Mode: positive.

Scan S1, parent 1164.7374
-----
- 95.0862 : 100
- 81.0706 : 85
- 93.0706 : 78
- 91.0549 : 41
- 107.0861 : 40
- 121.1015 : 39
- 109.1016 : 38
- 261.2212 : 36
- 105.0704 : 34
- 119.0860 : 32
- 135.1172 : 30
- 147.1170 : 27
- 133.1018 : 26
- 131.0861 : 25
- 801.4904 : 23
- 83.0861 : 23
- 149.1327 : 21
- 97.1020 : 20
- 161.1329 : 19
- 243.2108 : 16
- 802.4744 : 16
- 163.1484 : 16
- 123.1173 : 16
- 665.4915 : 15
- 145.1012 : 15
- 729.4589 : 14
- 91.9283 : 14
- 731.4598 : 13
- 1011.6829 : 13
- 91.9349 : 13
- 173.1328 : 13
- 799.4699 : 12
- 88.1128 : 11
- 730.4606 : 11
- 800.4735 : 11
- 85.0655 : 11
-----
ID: Low-mass fragments fit 135.1172 C10H15+, 133.1018 C10H13+, 131.0861 C10H11+, 123.1173 C9H15+, 121.1015 C9H13+, 119.0860 C9H11+, 109.1016 C8H13+, 107.0861 C8H11+, 105.0704 C8H9+, 97.1020 C7H13+, 95.0862 C7H11+, 93.0706 C7H9+, 91.0549 C7H7+, 88.1128 C5H14N+, 83.0861 C6H11+, 81.0706 C6H9+. Retention time: 13.9 min.

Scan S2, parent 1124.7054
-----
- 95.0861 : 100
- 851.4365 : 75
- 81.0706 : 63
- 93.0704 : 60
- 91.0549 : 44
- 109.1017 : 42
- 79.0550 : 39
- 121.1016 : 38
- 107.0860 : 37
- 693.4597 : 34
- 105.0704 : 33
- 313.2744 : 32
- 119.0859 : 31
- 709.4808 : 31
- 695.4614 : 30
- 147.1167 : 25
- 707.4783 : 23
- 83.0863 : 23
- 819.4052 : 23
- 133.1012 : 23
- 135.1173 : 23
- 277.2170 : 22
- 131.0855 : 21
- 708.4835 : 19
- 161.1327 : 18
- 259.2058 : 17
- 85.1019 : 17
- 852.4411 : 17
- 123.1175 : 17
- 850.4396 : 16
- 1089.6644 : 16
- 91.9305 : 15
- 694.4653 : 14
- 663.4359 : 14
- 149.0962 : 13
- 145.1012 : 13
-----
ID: Low-mass fragments fit 135.1173 C10H15+, 123.1175 C9H15+, 121.1016 C9H13+, 119.0859 C9H11+, 109.1017 C8H13+, 107.0860 C8H11+, 105.0704 C8H9+, 95.0861 C7H11+, 93.0704 C7H9+, 91.0549 C7H7+, 85.1019 C6H13+, 83.0863 C6H11+, 81.0706 C6H9+, 79.0550 C6H7+. Retention time: 13.8 min.

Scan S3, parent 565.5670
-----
- 282.2792 : 100 C18H36NO+
- 310.3106 : 97 C20H40NO+
- 565.5675 : 51 C36H73N2O2+ (precursor)
- 281.2957 : 26 C18H37N2+
- 309.3269 : 24 C20H41N2+
- 299.3060 : 15 C18H39N2O+
- 327.3372 : 13 C20H43N2O+
- 311.3158 : 10
- 283.2834 : 8
- 91.9317 : 4
-----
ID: Likely N-[2-(hexadecanoylamino)ethyl]octadecanamide, CCCCCCCCCCCCCCCCCC(=O)NCCNC(=O)CCCCCCCCCCCCCCC or a close isomer (C36H72N2O2, [M+H]+). Retention time: 13.8 min.
Ranked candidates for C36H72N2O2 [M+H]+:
- N-[2-(hexadecanoylamino)ethyl]octadecanamide, CCCCCCCCCCCCCCCCCC(=O)NCCNC(=O)CCCCCCCCCCCCCCC, p=0.73
- other, p=0.27

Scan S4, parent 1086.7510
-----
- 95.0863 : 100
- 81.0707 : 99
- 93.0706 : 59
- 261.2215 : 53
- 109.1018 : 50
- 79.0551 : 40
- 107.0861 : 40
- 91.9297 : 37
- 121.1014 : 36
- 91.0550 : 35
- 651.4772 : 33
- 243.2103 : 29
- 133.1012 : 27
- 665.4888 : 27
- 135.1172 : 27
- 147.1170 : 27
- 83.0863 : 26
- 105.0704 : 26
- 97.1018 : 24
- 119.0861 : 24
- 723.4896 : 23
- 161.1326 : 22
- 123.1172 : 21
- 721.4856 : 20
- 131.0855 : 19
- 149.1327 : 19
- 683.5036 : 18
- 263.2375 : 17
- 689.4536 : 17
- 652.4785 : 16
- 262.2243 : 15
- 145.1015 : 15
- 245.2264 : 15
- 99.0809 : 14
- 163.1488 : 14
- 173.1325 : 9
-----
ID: Low-mass fragments fit 163.1488 C12H19+, 135.1172 C10H15+, 123.1172 C9H15+, 119.0861 C9H11+, 109.1018 C8H13+, 107.0861 C8H11+, 105.0704 C8H9+, 97.1018 C7H13+, 95.0863 C7H11+, 93.0706 C7H9+, 91.0550 C7H7+, 83.0863 C6H11+, 81.0707 C6H9+, 79.0551 C6H7+. Retention time: 13.9 min.

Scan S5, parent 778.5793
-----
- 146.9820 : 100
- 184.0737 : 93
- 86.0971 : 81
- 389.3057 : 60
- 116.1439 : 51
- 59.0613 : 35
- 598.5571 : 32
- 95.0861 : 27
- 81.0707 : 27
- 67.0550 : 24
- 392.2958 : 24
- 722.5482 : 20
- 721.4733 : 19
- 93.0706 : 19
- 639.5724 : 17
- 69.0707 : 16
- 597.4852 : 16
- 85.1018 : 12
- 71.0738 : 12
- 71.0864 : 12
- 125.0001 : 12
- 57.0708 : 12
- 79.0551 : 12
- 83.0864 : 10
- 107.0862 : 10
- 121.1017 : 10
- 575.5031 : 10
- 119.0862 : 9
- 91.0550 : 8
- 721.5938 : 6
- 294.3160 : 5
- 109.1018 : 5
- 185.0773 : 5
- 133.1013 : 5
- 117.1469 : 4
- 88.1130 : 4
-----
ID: Low-mass fragments fit 121.1017 C9H13+, 119.0862 C9H11+, 116.1439 C7H18N+, 109.1018 C8H13+, 107.0862 C8H11+, 95.0861 C7H11+, 93.0706 C7H9+, 91.0550 C7H7+, 86.0971 C5H12N+, 85.1018 C6H13+, 83.0864 C6H11+, 81.0707 C6H9+, 79.0551 C6H7+, 71.0864 C5H11+, 69.0707 C5H9+, 67.0550 C5H7+, 59.0613 C2H7N2+, 57.0708 C4H9+. Retention time: 13.8 min.

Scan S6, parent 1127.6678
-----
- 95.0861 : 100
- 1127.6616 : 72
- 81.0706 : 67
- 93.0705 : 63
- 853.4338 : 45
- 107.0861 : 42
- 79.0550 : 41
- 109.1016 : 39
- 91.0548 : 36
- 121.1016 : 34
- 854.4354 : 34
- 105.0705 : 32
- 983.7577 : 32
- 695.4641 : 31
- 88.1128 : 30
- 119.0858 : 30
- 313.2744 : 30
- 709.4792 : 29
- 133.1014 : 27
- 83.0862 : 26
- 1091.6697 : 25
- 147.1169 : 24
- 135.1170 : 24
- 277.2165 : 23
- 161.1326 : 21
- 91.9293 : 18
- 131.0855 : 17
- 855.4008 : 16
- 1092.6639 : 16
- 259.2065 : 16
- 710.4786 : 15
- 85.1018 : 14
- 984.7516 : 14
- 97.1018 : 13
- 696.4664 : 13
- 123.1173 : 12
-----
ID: Low-mass fragments fit 123.1173 C9H15+, 121.1016 C9H13+, 119.0858 C9H11+, 109.1016 C8H13+, 107.0861 C8H11+, 105.0705 C8H9+, 97.1018 C7H13+, 95.0861 C7H11+, 93.0705 C7H9+, 91.0548 C7H7+, 88.1128 C5H14N+, 85.1018 C6H13+, 83.0862 C6H11+, 81.0706 C6H9+, 79.0550 C6H7+. Retention time: 13.9 min.

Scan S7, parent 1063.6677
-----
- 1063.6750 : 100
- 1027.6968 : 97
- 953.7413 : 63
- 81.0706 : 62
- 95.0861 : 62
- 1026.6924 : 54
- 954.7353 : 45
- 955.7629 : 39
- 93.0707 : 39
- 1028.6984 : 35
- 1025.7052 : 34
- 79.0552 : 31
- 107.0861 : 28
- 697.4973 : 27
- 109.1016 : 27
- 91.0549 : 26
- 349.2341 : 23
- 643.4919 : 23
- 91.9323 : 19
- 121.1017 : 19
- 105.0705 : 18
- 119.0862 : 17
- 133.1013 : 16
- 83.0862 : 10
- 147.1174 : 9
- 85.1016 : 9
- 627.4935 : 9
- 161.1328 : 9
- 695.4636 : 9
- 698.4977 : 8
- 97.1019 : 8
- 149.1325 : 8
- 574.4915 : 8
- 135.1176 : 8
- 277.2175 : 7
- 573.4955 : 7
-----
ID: Neutral losses: HCl to 1027.6968. Low-mass fragments fit 147.1174 C11H15+, 135.1176 C10H15+, 121.1017 C9H13+, 119.0862 C9H11+, 109.1016 C8H13+, 107.0861 C8H11+, 105.0705 C8H9+, 97.1019 C7H13+, 95.0861 C7H11+, 93.0707 C7H9+, 91.0549 C7H7+, 85.1016 C6H13+, 83.0862 C6H11+, 81.0706 C6H9+, 79.0552 C6H7+. Retention time: 13.9 min.

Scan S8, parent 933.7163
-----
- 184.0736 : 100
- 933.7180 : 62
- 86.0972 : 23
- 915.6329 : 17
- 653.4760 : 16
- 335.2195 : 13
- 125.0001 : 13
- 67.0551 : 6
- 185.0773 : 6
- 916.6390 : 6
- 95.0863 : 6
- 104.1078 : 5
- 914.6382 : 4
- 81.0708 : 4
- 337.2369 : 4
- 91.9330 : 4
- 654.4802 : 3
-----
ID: Low-mass fragments fit 104.1078 C5H14NO+, 95.0863 C7H11+, 86.0972 C5H12N+, 67.0551 C5H7+. Retention time: 13.8 min.

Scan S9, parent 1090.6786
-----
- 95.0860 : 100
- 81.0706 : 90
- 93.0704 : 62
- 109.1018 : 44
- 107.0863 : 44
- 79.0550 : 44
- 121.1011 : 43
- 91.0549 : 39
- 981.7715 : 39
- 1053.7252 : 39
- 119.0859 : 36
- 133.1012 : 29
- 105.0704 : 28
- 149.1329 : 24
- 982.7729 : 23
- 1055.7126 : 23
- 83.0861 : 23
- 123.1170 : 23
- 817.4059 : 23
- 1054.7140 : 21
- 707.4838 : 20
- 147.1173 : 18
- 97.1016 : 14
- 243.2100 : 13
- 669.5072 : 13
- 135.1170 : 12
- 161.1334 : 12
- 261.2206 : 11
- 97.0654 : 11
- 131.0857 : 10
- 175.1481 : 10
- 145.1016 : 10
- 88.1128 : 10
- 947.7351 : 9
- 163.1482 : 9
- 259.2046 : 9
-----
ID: Low-mass fragments fit 161.1334 C12H17+, 147.1173 C11H15+, 145.1016 C11H13+, 119.0859 C9H11+, 109.1018 C8H13+, 107.0863 C8H11+, 105.0704 C8H9+, 97.1016 C7H13+, 95.0860 C7H11+, 93.0704 C7H9+, 91.0549 C7H7+, 88.1128 C5H14N+, 83.0861 C6H11+, 81.0706 C6H9+, 79.0550 C6H7+. Retention time: 13.9 min.

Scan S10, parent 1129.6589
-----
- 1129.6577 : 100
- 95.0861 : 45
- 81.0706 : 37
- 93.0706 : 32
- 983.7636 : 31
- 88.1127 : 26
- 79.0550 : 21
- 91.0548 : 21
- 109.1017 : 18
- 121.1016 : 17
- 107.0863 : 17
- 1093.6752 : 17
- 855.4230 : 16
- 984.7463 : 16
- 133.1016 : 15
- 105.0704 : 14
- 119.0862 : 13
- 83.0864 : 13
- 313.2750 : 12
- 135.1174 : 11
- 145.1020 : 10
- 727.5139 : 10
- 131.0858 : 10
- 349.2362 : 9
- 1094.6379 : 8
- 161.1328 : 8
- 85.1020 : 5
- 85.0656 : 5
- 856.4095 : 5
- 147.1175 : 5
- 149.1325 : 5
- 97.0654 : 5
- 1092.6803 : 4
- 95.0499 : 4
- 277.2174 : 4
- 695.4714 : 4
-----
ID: Low-mass fragments fit 147.1175 C11H15+, 145.1020 C11H13+, 135.1174 C10H15+, 133.1016 C10H13+, 131.0858 C10H11+, 121.1016 C9H13+, 119.0862 C9H11+, 109.1017 C8H13+, 107.0863 C8H11+, 105.0704 C8H9+, 95.0861 C7H11+, 93.0706 C7H9+, 91.0548 C7H7+, 88.1127 C5H14N+, 85.1020 C6H13+, 83.0864 C6H11+, 81.0706 C6H9+, 79.0550 C6H7+. Retention time: 13.9 min.

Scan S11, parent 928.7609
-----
- 81.0706 : 100 C6H9+
- 599.5038 : 97 C39H67O4+
- 95.0862 : 84 C7H11+
- 613.4832 : 78 C39H65O5+
- 67.0551 : 70 C5H7+
- 93.0705 : 55 C7H9+
- 79.0550 : 41 C6H7+
- 107.0860 : 39 C8H11+
- 109.1018 : 39 C8H13+
- 277.2164 : 32 C18H29O2+
- 121.1015 : 32 C9H13+
- 69.0707 : 29 C5H9+
- 91.0549 : 29 C7H7+
- 631.4962 : 28 C39H67O6+
- 135.1171 : 27 C10H15+
- 337.2740 : 26 C21H37O3+
- 119.0861 : 26 C9H11+
- 893.7228 : 24 C57H97O7+ (loss of H2O + NH3)
- 184.0736 : 24
- 600.5078 : 21
- 133.1015 : 21 C10H13+
- 105.0706 : 21 C8H9+
- 614.4868 : 20
- 147.1171 : 19 C11H15+
- 83.0864 : 17 C6H11+
- 149.1331 : 15 C11H17+
- 123.1171 : 15 C9H15+
- 145.1016 : 13 C11H13+
- 97.1017 : 13 C7H13+
- 161.1331 : 12 C12H17+
- 131.0858 : 12 C10H11+
- 259.2065 : 12 C18H27O+
- 351.2534 : 11 C21H35O4+
- 173.1328 : 11 C13H17+
- 263.2378 : 11 C18H31O+
- 615.4967 : 11 C39H67O5+
-----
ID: Best ion formula, uncertain: C57H102NO8+. Retention time: 13.9 min.

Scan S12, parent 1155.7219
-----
- 95.0862 : 100 C7H11+
- 81.0706 : 100 C6H9+
- 93.0705 : 67 C7H9+
- 109.1017 : 52 C8H13+
- 107.0862 : 47 C8H11+
- 121.1016 : 46 C9H13+
- 789.4639 : 42
- 133.1014 : 38 C10H13+
- 83.0862 : 37 C6H11+
- 91.0549 : 37 C7H7+
- 787.4690 : 36
- 105.0704 : 35 C8H9+
- 119.0860 : 30 C9H11+
- 147.1169 : 30 C11H15+
- 1011.7899 : 29
- 135.1171 : 28 C10H15+
- 788.4704 : 27
- 97.1017 : 24 C7H13+
- 161.1326 : 23 C12H17+
- 790.4709 : 18
- 123.1170 : 18 C9H15+
- 1119.7026 : 17 C60H104KO16+ (loss of 2 H2O)
- 149.1331 : 16 C11H17+
- 263.2366 : 16 C18H31O+
- 175.1488 : 16 C13H19+
- 699.5197 : 16
- 1120.6821 : 16
- 1012.7800 : 15
- 245.2266 : 15 C18H29+
- 88.1127 : 14
- 755.4422 : 14
- 337.2743 : 14 C21H37O3+
- 131.0857 : 13 C10H11+
- 737.5034 : 12
- 791.4166 : 12
- 163.1484 : 12 C12H19+
-----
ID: Best ion formula, uncertain: C60H108KO18+. Another ion of the same compound would help confirm this. Retention time: 13.8 min.

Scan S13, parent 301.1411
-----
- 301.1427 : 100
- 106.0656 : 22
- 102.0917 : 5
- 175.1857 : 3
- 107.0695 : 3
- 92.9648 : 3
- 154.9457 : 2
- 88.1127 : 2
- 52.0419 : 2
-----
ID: Low-mass fragments fit 106.0656 C7H8N+, 88.1127 C5H14N+. Retention time: 13.9 min.

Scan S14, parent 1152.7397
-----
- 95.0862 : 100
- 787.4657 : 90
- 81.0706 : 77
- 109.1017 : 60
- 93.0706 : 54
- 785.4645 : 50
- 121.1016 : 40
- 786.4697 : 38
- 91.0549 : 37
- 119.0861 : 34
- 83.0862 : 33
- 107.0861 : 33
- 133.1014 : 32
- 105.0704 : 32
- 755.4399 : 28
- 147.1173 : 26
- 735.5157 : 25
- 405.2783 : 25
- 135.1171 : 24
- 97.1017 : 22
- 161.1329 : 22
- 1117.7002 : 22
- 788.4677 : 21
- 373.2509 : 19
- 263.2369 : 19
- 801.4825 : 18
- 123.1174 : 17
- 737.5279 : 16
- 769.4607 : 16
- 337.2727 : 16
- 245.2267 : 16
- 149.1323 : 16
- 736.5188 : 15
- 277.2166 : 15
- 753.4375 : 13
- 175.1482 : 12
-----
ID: Low-mass fragments fit 147.1173 C11H15+, 123.1174 C9H15+, 121.1016 C9H13+, 119.0861 C9H11+, 109.1017 C8H13+, 107.0861 C8H11+, 105.0704 C8H9+, 97.1017 C7H13+, 95.0862 C7H11+, 93.0706 C7H9+, 91.0549 C7H7+, 83.0862 C6H11+, 81.0706 C6H9+. Retention time: 13.8 min.

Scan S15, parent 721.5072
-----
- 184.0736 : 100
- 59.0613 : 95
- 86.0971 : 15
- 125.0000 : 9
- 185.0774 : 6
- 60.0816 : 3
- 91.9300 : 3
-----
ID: Low-mass fragments fit 86.0971 C5H12N+, 59.0613 C2H7N2+. Retention time: 13.9 min.

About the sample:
Organism or sample type: Homo sapiens
Acquired on: Q-Exactive
Preparation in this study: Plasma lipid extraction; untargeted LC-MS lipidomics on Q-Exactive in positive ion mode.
Clinical group: early-stage lung cancer
Material: plasma
Method: positive mode LC-MS, Q-Exactive
Project: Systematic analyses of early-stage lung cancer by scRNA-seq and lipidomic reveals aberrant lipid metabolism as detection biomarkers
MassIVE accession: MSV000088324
